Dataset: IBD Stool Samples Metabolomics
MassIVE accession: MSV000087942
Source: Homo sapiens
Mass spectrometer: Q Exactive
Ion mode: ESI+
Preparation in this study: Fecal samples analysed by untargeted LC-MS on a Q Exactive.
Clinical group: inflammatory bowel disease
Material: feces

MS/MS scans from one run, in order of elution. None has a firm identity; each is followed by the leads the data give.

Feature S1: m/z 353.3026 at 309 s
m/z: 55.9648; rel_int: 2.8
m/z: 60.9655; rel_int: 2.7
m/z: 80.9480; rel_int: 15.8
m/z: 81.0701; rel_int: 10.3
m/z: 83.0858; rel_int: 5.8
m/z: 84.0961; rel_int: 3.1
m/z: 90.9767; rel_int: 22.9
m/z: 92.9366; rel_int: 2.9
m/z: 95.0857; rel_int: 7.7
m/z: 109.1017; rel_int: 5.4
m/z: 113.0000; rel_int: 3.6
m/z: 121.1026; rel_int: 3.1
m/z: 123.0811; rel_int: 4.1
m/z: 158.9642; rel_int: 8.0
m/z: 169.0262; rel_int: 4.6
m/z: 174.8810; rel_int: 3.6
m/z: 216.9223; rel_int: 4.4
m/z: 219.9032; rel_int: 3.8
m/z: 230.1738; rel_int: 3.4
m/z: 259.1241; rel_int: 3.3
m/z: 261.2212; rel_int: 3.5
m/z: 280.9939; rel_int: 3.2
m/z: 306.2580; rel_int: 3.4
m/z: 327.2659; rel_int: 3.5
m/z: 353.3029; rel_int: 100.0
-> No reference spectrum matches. No formula scored well. Fragments with one fitting formula: 123.0811 C8H11O+, 109.1017 C8H13+, 95.0857 C7H11+, 83.0858 C6H11+, 81.0701 C6H9+.

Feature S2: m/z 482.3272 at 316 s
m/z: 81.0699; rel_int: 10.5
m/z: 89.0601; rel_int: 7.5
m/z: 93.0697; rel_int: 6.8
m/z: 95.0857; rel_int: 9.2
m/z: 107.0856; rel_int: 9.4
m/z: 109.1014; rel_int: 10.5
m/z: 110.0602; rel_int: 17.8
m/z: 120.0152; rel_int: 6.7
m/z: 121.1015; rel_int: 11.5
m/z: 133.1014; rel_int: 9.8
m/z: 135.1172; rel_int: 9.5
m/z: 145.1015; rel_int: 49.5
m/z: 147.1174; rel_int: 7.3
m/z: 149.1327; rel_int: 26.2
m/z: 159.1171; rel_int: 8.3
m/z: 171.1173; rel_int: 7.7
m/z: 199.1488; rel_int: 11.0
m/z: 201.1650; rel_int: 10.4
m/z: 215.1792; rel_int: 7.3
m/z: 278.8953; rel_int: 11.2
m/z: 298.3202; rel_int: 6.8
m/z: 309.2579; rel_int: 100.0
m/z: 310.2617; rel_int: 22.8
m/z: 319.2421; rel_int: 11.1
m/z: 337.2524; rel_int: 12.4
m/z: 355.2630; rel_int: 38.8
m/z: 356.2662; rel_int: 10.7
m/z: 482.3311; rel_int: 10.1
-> Likely formula C30H43NO4 ([M+H]+, ion C30H44NO4+). Class: Steroids and steroid derivatives.
Assigned peaks: 81.0699 C6H9+; 93.0697 C7H9+; 95.0857 C7H11+; 107.0856 C8H11+; 109.1014 C8H13+; 110.0602 C6H8NO+; 121.1015 C9H13+; 133.1014 C10H13+; 135.1172 C10H15+; 145.1015 C11H13+; 147.1174 C11H15+; 149.1327 C11H17+; 159.1171 C12H15+; 171.1173 C13H15+; 199.1488 C15H19+; 201.1650 C15H21+; 215.1792 C16H23+; 309.2579 C23H33+; 319.2421 C24H31+; 337.2524 C24H33O+; 355.2630 C24H35O2+; 482.3311 C30H44NO4+ (precursor)
Structure candidates for C30H43NO4 [M+H]+, most likely first: CC(CCC(=O)Nc1ccccc1O)C1CCC2C3CCC4CC(O)CCC4(C)C3CC(=O)C12C (in silico) 0.07; CC(CCC(=O)Nc1ccc(O)cc1)C1CCC2C3CCC4CC(O)CCC4(C)C3CC(=O)C12C (in silico) 0.06; not listed 0.87

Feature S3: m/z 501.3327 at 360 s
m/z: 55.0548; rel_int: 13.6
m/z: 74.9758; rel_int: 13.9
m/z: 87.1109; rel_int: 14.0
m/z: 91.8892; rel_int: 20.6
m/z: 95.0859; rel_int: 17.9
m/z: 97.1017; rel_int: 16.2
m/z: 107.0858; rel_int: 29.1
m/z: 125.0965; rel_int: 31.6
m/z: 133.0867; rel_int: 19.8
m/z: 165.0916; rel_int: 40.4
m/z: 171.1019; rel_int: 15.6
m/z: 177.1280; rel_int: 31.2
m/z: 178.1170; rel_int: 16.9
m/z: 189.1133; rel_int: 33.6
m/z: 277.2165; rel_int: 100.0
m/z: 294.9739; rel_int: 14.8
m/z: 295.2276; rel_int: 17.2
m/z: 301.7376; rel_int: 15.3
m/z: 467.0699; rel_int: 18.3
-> Tentative composition C29H45N2O5+.
Assigned peaks: 55.0548 C4H7+; 95.0859 C7H11+; 97.1017 C7H13+; 107.0858 C8H11+; 125.0965 C8H13O+; 165.0916 C10H13O2+; 171.1019 C9H15O3+; 177.1280 C12H17O+; 189.1133 C9H17O4+; 277.2165 C18H29O2+; 295.2276 C18H31O3+
